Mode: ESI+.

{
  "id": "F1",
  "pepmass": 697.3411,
  "peaks": [[697.3419, 100.0, "precursor"], [695.3594, 18.0], [637.3193, 16.5, "C31H50NaO12+ (C2H4O2 lost)"], [577.2987, 9.0], [457.2578, 7.2, "C25H38NaO6+"], [517.2787, 6.0, "C27H42NaO8+ (C6H12O6 lost)"], [133.0857, 5.6], [638.3265, 5.1], [255.2110, 4.3, "C19H27+"], [635.3380, 3.8, "C32H52NaO11+ (CH2O3 lost)"]]
}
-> Ion formula probably C33H54NaO14+. A better scan would help confirm this. Estimated probability 0.76. Retention time: 6.0 min.

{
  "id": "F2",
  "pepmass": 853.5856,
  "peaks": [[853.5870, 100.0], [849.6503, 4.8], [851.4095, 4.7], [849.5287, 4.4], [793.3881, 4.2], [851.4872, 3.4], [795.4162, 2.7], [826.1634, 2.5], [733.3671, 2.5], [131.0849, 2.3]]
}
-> Ion formula probably C42H86NaO15+. Another ion of the same compound would help confirm this. Retention time: 6.0 min.

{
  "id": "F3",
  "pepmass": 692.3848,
  "peaks": [[133.0860, 100.0], [255.2115, 86.3, "C19H27+"], [692.3882, 76.0, "precursor"], [615.3377, 68.1, "C31H51O12+ (C2H7NO2 lost)"], [637.3229, 56.3], [89.0573, 46.4], [173.1365, 41.3], [555.3165, 39.9, "C29H47O10+ (C4H11NO4 lost)"], [517.2761, 35.7], [159.1151, 31.0]]
}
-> Ion formula probably C33H58NO14+. A better scan would help confirm this. Estimated probability 0.79. Retention time: 6.0 min.

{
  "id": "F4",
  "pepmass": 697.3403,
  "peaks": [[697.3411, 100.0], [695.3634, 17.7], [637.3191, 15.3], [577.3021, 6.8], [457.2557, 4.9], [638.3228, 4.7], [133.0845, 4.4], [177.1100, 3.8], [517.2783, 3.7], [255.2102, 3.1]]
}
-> Ion formula probably C33H54NaO14+. A better scan would help confirm this. Retention time: 6.0 min.

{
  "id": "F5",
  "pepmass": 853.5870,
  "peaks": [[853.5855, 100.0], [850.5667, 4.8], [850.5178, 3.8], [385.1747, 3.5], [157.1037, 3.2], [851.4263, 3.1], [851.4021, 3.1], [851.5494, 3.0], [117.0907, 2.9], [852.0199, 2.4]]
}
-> Ion formula probably C42H86NaO15+. Another ion of the same compound would help confirm this. Retention time: 6.0 min.

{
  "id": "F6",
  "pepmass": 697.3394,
  "peaks": [[697.3413, 100.0, "precursor"], [695.3625, 18.8], [637.3206, 18.4], [133.0850, 8.9], [638.3209, 8.6], [577.2994, 7.6], [457.2561, 6.2, "C25H38NaO6+"], [177.1121, 6.2], [89.0607, 4.8], [517.2780, 4.7, "C27H42NaO8+ (C6H12O6 lost)"]]
}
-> Ion formula probably C33H54NaO14+. A better scan would help confirm this. Estimated probability 0.76. Retention time: 6.1 min.

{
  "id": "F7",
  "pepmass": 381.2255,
  "peaks": [[381.2259, 100.0, "precursor"], [321.2029, 25.7, "C17H30NaO4+ (C2H4O2 lost)"], [322.2099, 7.4], [109.1017, 3.8, "C8H13+"], [338.1131, 3.1], [186.0284, 2.9], [99.0804, 2.8, "C6H11O+"], [167.1443, 2.8], [185.0244, 2.6], [321.1638, 2.5]]
}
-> Ion formula probably C19H34NaO6+. A better scan would help confirm this. Estimated probability 0.81. Retention time: 6.1 min.

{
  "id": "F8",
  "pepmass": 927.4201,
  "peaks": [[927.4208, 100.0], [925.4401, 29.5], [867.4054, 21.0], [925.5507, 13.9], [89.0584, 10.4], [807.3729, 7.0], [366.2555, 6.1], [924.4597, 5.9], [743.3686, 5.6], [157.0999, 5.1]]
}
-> Ion formula probably C43H68NaO20+. A better scan would help confirm this. Retention time: 6.1 min.

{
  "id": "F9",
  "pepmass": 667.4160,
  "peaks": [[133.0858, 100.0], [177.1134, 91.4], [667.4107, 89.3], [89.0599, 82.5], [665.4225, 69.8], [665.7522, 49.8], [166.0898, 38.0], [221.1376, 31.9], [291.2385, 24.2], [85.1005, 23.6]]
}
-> Small ions: 89.0599 C4H9O2+, 85.1005 C6H13+. Commonly read as 89.0599 (polyethylene glycol unit), though other structures fit. No formula scored well. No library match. Retention time: 6.1 min.

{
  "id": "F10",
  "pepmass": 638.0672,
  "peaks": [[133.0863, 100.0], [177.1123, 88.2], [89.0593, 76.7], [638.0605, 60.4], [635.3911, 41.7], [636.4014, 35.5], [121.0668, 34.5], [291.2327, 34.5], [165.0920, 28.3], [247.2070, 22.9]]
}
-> Small ions: 89.0593 C4H9O2+. Commonly read as 89.0593 (polyethylene glycol unit), though other structures fit. No formula scored well. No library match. Retention time: 6.1 min.

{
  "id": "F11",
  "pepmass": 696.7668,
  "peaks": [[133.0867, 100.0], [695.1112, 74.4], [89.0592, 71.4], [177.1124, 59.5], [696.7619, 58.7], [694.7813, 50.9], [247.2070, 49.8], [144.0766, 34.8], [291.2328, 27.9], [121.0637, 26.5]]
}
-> Small ions: 89.0592 C4H9O2+. Commonly read as 89.0592 (polyethylene glycol unit), though other structures fit. No formula scored well. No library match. Retention time: 6.1 min.

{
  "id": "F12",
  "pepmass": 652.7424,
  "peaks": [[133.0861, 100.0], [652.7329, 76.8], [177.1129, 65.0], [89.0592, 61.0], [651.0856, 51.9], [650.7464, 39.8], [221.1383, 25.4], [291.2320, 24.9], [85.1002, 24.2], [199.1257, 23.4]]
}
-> Small ions: 89.0592 C4H9O2+, 85.1002 C6H13+. Commonly read as 89.0592 (polyethylene glycol unit), though other structures fit. No formula scored well. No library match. Retention time: 6.1 min.

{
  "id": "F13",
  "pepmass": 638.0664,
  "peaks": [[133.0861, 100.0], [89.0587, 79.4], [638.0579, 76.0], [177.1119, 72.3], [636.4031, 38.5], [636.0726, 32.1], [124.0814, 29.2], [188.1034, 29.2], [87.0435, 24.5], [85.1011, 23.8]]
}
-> Small ions: 89.0587 C4H9O2+, 87.0435 C4H7O2+, 85.1011 C6H13+. Commonly read as 89.0587 (polyethylene glycol unit), though other structures fit. No formula scored well. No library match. Retention time: 6.1 min.

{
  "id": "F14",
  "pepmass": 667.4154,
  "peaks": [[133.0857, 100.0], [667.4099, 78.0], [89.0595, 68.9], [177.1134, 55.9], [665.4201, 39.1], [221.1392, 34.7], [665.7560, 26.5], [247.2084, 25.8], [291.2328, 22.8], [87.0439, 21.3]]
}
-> Small ions: 89.0595 C4H9O2+, 87.0439 C4H7O2+. Commonly read as 89.0595 (polyethylene glycol unit), though other structures fit. No formula scored well. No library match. Retention time: 6.1 min.

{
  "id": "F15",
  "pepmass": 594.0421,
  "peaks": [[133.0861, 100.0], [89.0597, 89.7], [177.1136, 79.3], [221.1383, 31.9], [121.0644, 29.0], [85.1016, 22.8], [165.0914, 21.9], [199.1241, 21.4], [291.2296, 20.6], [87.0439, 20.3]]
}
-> Small ions: 89.0597 C4H9O2+, 87.0439 C4H7O2+, 85.1016 C6H13+. Commonly read as 89.0597 (polyethylene glycol unit), though other structures fit. No formula scored well. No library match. Retention time: 6.1 min.

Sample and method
Species: Homo sapiens
Mass spectrometer: maXis impact HD
Extract: 90% ethanol-water
Material: stool (fecal swab)
Method: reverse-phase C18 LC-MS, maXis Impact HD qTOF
Study: American Gut Phase 1 - Metabolomics
